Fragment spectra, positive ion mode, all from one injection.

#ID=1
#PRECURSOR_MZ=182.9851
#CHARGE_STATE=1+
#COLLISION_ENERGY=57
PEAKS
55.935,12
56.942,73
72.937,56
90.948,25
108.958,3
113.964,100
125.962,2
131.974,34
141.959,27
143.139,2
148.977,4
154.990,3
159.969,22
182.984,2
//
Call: Reads as inorganic or metal-containing ion. Estimated probability 0.80. Retention time: 478 s.

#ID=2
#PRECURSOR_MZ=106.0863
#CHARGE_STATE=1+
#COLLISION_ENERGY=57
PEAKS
64.927,5
70.065,98 [C4H8N+]
88.076,100 [C4H10NO+]
106.086,86 [C4H12NO2+ (precursor)]
//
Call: [M+H]+ of C4H11NO2, probably Diethanolamine, OCCNCCO. Likely class: Organonitrogen compounds. Estimated probability 0.87. Retention time: 479 s.
Possible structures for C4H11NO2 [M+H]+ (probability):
Diethanolamine, OCCNCCO, p=87%
none of these, p=13%

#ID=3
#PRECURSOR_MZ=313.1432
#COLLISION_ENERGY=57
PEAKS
65.039,15 [C5H5+]
91.054,100 [C7H7+]
97.973,3
149.023,29 [C8H5O3+]
253.947,3
289.889,3
//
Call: [M+H]+ of C19H20O4; probably Benzyl butyl phthalate, CCCCOC(=O)c1ccccc1C(=O)OCc1ccccc1 or a near isomer. Likely class: Benzene and substituted derivatives. Estimated probability 0.84. Retention time: 479 s.
Possible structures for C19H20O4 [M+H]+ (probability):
Benzyl butyl phthalate, CCCCOC(=O)c1ccccc1C(=O)OCc1ccccc1, p=84%
none of these, p=16%

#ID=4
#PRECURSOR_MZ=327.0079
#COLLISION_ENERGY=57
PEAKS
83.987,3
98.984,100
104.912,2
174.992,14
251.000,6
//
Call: Tentative composition C9H19Cl3O4P+. Estimated probability 0.80. Retention time: 480 s.
Possible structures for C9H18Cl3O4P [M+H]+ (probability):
Tris(2-chloropropyl) phosphate, CC(Cl)COP(=O)(OCC(C)Cl)OCC(C)Cl, p=39%
Tris(1-chloro-2-propyl)phosphate, CC(CCl)OP(=O)(OC(C)CCl)OC(C)CCl, p=17%
bis(1-chloropropan-2-yl) 2-chloropropyl phosphate, CC(Cl)COP(=O)(OC(C)CCl)OC(C)CCl, p=6%
1-chloropropan-2-yl bis(2-chloropropyl) phosphate, CC(Cl)COP(=O)(OCC(C)Cl)OC(C)CCl, p=4%
Tris(3-chloropropyl) phosphate, O=P(OCCCCl)(OCCCCl)OCCCCl, p=4%
none of these, p=30%

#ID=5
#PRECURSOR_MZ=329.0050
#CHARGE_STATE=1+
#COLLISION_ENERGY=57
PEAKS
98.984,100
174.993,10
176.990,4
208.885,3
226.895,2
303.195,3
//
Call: Tentative composition C9H19Cl3O4P+. What was isolated is the M+2 isotope of that ion. Estimated probability 0.78. Retention time: 480 s.

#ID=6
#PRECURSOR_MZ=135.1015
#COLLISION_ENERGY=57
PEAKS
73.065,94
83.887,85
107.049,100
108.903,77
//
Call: Likely formula C6H14O3 ([M+H]+, ion C6H15O3+). Much of the strong signal is not assigned to this ion. Retention time: 480 s.

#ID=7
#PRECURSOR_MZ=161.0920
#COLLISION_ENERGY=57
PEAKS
56.049,13 [C3H6N+]
72.045,100 [C3H6NO+]
96.052,18
144.065,39 [C6H10NO3+]
//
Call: Likely formula C6H12N2O3 ([M+H]+, ion C6H13N2O3+). Estimated probability 0.71. Retention time: 481 s.
Possible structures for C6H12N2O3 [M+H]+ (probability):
Aviglycine, NCCOC=CC(N)C(=O)O, p=27%
2-aminoethyl 2-acetamidoacetate, CC(=O)NCC(=O)OCCN, p=4%
none of these, p=69%

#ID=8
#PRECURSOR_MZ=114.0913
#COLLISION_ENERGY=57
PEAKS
55.054,5 [C4H7+]
69.070,9 [C5H9+]
79.054,15 [C6H7+]
96.081,7 [C6H10N+]
114.091,100 [C6H12NO+ (precursor)]
//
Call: [M+H]+ of C6H11NO, probably Caprolactam, OC1=NCCCCC1. Estimated probability 0.71. Retention time: 481 s.
Possible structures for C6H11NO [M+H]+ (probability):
Caprolactam, OC1=NCCCCC1, p=71%
Cyclohexanone oxime, ON=C1CCCCC1, p=7%
none of these, p=22%

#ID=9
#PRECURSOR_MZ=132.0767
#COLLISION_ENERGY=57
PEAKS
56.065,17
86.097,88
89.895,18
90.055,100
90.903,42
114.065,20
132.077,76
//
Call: [M+H]+ of C4H9N3O2, probably Creatine, CN(CC(=O)O)C(=N)N. The spectrum may be mixed. Retention time: 482 s.

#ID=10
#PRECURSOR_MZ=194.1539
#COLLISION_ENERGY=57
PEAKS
55.018,1 [C3H3O+]
55.054,1 [C4H7+]
56.050,1 [C3H6N+]
65.970,1
67.055,3 [C5H7+]
70.065,3 [C4H8N+]
72.937,1
79.054,3 [C6H7+]
81.070,3 [C6H9+]
84.044,2 [C4H6NO+]
84.081,2 [C5H10N+]
91.054,2 [C7H7+]
93.070,2 [C7H9+]
95.049,1 [C6H7O+]
95.086,1 [C7H11+]
98.060,3 [C5H8NO+]
98.096,1 [C6H12N+]
107.049,1 [C7H7O+]
107.086,1 [C8H11+]
122.096,1 [C8H12N+]
124.896,1
135.044,1
148.114,1
170.913,4
176.144,1 [C12H18N+]
184.078,1
188.924,9
194.154,100 [C12H20NO+ (precursor)]
//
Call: The ion is C12H20NO+. Estimated probability 0.99. Retention time: 482 s.

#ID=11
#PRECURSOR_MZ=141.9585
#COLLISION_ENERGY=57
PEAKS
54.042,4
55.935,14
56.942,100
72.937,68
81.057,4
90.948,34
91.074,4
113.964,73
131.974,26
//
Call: Reads as inorganic or metal-containing ion. Estimated probability 0.80. Retention time: 482 s.

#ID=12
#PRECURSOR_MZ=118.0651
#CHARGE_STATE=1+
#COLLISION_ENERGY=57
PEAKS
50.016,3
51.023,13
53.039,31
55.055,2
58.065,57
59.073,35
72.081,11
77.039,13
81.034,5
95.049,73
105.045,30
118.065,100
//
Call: The ion is C8H8N+. Retention time: 482 s.

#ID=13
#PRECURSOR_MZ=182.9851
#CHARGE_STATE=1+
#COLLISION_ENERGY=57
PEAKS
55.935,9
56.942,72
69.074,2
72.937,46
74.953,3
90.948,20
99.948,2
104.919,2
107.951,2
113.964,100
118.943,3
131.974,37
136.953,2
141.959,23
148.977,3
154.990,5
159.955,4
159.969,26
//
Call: Reads as inorganic or metal-containing ion. Estimated probability 0.80. Retention time: 483 s.

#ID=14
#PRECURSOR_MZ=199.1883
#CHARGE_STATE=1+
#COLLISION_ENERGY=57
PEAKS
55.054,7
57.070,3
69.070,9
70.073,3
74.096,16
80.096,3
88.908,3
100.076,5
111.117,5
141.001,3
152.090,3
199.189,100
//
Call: Tentative composition C12H24NO+. What was isolated is the M+1 isotope of that ion. Estimated probability 0.60. Retention time: 483 s.

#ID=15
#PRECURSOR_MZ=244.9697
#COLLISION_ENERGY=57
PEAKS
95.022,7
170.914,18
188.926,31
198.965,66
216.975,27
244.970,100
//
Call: Reads as inorganic or metal-containing ion. Estimated probability 0.80. Retention time: 484 s.

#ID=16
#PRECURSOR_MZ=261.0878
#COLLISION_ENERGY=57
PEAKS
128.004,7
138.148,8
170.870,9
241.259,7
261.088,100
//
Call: The ion is C8H18N2NaO4S+. This ion alone may not settle the call. Retention time: 484 s.

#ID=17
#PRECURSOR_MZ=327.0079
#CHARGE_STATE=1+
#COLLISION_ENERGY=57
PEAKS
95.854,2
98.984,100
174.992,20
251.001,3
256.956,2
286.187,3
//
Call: Tentative composition C9H19Cl3O4P+. Likely class: Organic phosphoric acids and derivatives. Estimated probability 0.88. Retention time: 485 s.
Possible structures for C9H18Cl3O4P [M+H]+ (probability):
Tris(1-chloro-2-propyl)phosphate, CC(CCl)OP(=O)(OC(C)CCl)OC(C)CCl, p=30%
Tris(2-chloropropyl) phosphate, CC(Cl)COP(=O)(OCC(C)Cl)OCC(C)Cl, p=4%
none of these, p=66%

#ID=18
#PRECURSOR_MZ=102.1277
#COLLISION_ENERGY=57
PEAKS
58.065,9 [C3H8N+]
74.096,19 [C4H12N+]
79.974,3
97.945,4
102.128,100 [C6H16N+ (precursor)]
//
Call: Likely formula C6H15N ([M+H]+, ion C6H16N+). Likely class: Organonitrogen compounds. Estimated probability 0.86. Retention time: 486 s.
Possible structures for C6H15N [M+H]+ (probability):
Triethylamine, CCN(CC)CC, p=41%
hexylamine, CCCCCCN, p=17%
1,3-Dimethylbutylamine, CC(C)CC(C)N, p=4%
none of these, p=38%

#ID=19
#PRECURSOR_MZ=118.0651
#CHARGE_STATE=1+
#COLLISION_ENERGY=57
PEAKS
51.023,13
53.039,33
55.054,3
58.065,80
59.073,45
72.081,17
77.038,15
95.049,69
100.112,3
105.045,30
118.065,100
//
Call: The ion is C8H8N+. Retention time: 487 s.

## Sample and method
MS platform: Thermo Q Exactive HF hybrid Orbitrap
Run type: blank
Title: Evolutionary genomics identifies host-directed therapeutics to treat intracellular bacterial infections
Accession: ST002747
